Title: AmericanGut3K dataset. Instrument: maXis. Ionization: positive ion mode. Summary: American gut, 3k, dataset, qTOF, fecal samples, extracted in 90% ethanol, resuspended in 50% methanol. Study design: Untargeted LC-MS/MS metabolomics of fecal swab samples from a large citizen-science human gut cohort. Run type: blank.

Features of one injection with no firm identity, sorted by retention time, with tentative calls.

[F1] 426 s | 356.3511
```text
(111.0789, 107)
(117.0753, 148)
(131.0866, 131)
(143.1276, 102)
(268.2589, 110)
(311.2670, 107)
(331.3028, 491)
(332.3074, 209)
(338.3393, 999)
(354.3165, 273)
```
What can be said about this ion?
Tentative composition C22H46NO2+.

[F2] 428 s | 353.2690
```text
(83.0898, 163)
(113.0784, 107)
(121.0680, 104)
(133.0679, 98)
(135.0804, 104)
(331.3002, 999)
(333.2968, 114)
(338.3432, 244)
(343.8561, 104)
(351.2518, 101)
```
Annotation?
Low-mass fragments fit 135.0804 C9H11O+.

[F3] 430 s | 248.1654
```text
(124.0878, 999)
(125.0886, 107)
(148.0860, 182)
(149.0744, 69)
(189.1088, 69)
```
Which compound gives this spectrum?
Formula candidates: C15H22NO2+ 0.15.

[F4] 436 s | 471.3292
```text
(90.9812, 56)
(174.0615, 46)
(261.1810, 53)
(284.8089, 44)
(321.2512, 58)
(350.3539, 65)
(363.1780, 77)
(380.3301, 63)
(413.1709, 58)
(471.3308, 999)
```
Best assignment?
Tentative composition C24H48NaO7+. Another ion of the same compound would help confirm this.

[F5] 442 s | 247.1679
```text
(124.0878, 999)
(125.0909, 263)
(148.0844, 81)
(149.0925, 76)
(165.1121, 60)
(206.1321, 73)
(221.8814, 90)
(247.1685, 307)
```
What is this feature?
Tentative composition C12H19N6+. A better scan would help confirm this.

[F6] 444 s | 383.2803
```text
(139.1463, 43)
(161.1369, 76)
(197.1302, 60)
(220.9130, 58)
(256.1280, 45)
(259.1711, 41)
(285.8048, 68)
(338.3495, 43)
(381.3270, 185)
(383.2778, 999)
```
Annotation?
Tentative composition C22H39O5+. A better scan would help confirm this.

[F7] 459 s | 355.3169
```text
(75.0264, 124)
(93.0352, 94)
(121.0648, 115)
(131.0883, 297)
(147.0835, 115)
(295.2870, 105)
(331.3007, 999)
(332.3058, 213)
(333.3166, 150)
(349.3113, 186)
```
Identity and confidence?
Low-mass fragments fit 121.0648 C8H9O+.

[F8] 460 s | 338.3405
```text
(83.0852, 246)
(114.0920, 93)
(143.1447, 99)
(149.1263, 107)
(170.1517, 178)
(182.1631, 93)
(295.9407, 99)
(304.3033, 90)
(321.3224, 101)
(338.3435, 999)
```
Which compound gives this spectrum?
Tentative composition C22H44NO+.

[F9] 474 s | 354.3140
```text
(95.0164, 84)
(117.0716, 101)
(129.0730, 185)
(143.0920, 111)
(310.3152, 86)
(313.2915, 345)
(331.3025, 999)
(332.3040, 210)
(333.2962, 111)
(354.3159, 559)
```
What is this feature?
Low-mass fragments fit 143.0920 C5H11N4O+.

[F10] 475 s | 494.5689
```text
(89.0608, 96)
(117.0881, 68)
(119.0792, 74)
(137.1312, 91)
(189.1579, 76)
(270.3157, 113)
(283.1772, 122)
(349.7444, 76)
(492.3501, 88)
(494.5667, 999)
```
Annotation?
Tentative composition C34H72N+. A better scan would help confirm this.

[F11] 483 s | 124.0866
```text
(83.0600, 206) (C4H7N2+ (loss of C2H3N))
(106.0285, 47)
(124.0854, 999) (C6H10N3+ precursor)
```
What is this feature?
Ion formula C6H10N3+; adduct and structure open. A better scan would help confirm this.

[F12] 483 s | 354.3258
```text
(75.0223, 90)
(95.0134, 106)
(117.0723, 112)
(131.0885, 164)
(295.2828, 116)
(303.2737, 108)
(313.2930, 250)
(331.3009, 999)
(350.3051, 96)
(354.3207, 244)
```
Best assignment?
Low-mass fragments fit 95.0134 C5H3O2+.

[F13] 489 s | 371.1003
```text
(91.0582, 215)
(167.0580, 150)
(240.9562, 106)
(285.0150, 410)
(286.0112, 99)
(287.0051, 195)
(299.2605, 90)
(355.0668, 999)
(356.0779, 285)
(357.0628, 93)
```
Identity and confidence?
Likely siloxane background ion.

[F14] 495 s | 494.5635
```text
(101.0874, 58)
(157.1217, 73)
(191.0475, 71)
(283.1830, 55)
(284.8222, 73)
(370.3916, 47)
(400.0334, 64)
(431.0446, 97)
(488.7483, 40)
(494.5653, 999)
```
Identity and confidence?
Tentative composition C34H72N+. A better scan would help confirm this.

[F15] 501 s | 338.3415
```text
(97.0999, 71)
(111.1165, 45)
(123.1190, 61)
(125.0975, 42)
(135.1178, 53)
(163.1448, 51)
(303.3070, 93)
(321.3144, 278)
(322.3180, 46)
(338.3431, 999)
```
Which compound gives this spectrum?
Ion formula C22H44NO+; adduct and structure open. A better scan would help confirm this.

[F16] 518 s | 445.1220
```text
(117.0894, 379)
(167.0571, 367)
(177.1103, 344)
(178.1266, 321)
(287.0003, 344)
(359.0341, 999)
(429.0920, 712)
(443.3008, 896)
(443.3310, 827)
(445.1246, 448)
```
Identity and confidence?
Tentative composition C20H26KN2O5S+. A better scan would help confirm this.

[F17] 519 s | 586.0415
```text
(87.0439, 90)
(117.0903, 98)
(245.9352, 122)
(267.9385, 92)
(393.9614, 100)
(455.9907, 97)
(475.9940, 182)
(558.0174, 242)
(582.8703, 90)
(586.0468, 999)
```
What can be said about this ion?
Low-mass fragments fit 87.0439 C4H7O2+.

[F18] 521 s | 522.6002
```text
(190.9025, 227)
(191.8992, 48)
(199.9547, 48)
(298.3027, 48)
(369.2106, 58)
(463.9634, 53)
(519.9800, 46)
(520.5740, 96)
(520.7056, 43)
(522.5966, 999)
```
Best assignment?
Tentative composition C36H76N+. A better scan would help confirm this.

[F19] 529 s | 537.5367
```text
(87.0440, 112) (C4H7O2+)
(99.0787, 106)
(117.0909, 134) (C6H13O2+)
(203.1265, 152)
(282.2791, 999) (C18H36NO+)
(283.2803, 212)
(285.0164, 121)
(299.3002, 184)
(307.9345, 112)
(537.5317, 405) (C34H69N2O2+ precursor)
```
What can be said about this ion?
Ion C34H69N2O2+, likely [M+H]+ of C34H68N2O2; structure open. Likely class: Fatty Acyls.
Structure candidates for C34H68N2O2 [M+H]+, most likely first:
- 38% N-[2-(hexadecanoylamino)ethyl]hexadecanamide, CCCCCCCCCCCCCCCC(=O)NCCNC(=O)CCCCCCCCCCCCCCC
- 5% 2-hexyl-N-[2-(2-hexyldecanoylamino)ethyl]decanamide, CCCCCCCCC(CCCCCC)C(=O)NCCNC(=O)C(CCCCCC)CCCCCCCC
- 57% something else

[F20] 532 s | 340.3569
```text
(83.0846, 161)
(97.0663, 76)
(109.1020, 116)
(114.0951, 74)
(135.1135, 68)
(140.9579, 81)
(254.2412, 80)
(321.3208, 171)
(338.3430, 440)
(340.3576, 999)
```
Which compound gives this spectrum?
Tentative composition C22H46NO+.

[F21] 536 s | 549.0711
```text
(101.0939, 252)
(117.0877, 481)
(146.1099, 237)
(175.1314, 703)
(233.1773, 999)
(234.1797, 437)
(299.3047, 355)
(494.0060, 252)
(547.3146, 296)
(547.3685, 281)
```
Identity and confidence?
Unassigned.

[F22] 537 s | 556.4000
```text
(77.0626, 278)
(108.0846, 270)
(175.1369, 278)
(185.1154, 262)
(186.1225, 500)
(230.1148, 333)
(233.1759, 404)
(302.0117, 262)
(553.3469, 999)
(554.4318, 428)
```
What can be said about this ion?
Tentative composition C34H54NO5+. A better scan would help confirm this. Some main peaks are unassigned, so the spectrum may be mixed.

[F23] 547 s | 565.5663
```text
(281.2937, 111) (C18H37N2+)
(282.2787, 715) (C18H36NO+)
(283.2837, 80)
(299.3051, 174) (C18H39N2O+)
(309.3285, 224)
(310.3111, 770) (C20H40NO+)
(311.3187, 124)
(327.3366, 189) (C20H43N2O+)
(563.3688, 87)
(565.5656, 999) (C36H73N2O2+ precursor)
```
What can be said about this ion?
[M+H]+ of C36H72N2O2; probably N-[2-(hexadecanoylamino)ethyl]octadecanamide, CCCCCCCCCCCCCCCCCC(=O)NCCNC(=O)CCCCCCCCCCCCCCC or a near isomer.
Structure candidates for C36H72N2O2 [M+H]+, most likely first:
- 71% N-[2-(hexadecanoylamino)ethyl]octadecanamide, CCCCCCCCCCCCCCCCCC(=O)NCCNC(=O)CCCCCCCCCCCCCCC
- 29% something else

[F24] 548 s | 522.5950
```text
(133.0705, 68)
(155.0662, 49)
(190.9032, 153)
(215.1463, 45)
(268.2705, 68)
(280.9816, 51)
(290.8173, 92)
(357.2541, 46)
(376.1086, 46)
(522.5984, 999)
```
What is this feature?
Tentative composition C36H76N+. A better scan would help confirm this.

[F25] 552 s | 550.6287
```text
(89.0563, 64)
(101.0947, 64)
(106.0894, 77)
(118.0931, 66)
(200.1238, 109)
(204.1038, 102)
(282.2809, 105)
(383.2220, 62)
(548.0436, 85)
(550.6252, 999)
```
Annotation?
Tentative composition C38H80N+.

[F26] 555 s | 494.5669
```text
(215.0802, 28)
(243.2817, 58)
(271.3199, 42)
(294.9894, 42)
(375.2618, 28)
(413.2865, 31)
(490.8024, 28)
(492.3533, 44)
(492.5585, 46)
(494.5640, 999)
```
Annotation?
Tentative composition C34H72N+. A better scan would help confirm this.

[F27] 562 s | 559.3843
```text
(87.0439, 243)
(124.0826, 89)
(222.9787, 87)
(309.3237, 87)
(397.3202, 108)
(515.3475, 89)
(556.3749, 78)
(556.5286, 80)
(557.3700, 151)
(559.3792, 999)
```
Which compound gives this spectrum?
Low-mass fragments fit 87.0439 C4H7O2+.

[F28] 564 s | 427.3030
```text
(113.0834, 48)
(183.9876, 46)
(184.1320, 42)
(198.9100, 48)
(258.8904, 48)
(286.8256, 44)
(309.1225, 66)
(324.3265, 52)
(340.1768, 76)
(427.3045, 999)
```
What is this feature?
Tentative composition C22H44NaO6+. A better scan would help confirm this.

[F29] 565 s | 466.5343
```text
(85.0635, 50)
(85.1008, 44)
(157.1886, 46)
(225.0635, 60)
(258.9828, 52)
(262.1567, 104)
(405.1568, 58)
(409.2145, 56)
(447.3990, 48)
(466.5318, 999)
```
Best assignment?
Tentative composition C32H68N+. A better scan would help confirm this.

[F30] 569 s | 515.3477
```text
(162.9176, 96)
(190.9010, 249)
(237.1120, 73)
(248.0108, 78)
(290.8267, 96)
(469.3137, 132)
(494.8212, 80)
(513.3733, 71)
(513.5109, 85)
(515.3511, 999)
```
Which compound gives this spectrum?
Tentative composition C28H52O6P+. A better scan would help confirm this.

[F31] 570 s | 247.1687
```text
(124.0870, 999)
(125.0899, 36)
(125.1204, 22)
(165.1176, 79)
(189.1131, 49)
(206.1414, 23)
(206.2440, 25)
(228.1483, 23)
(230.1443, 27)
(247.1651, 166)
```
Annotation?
Tentative composition C16H23O2+.

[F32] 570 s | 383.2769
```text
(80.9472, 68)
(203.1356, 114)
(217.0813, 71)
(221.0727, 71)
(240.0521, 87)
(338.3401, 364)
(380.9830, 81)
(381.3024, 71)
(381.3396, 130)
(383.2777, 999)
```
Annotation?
Tentative composition C22H39O5+. A better scan would help confirm this.

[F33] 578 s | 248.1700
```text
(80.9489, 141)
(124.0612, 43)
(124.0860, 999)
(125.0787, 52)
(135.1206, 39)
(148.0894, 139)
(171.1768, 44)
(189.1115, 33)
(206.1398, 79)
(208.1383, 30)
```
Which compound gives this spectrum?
Tentative composition C12H19N6+. What was isolated is the M+1 isotope of that ion.

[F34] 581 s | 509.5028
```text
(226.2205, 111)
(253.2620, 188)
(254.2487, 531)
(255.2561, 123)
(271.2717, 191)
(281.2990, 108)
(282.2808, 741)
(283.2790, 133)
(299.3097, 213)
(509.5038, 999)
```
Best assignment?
Tentative composition C32H65N2O2+. A better scan would help confirm this.
